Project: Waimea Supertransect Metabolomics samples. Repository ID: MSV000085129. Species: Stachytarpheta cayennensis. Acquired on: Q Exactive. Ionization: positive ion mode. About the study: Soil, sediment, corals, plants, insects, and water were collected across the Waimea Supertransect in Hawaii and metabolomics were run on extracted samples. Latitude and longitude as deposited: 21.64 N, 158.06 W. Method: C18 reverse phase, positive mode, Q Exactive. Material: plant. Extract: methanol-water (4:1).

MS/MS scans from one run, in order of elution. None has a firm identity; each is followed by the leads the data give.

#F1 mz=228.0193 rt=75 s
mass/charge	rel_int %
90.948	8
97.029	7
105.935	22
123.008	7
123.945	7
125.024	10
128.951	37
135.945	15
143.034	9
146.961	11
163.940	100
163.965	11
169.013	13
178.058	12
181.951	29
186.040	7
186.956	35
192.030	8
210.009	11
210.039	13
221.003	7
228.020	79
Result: Precursor loses H2O to 210.009. By mass alone: 125.024 C6H5O3+, 97.029 C5H5O2+.

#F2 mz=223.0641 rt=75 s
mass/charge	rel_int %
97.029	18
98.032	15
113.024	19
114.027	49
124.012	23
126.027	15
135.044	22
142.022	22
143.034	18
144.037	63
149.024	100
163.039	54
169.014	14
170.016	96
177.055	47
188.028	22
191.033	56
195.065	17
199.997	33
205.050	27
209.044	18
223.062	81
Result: Ion formula C7H12NO7+; adduct and structure open. What was isolated is the M+1 isotope of that ion.

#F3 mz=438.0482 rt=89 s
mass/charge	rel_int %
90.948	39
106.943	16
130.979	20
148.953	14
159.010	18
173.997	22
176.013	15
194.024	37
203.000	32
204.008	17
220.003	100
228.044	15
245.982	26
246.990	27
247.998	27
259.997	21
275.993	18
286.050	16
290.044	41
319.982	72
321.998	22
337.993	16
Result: Not annotated.
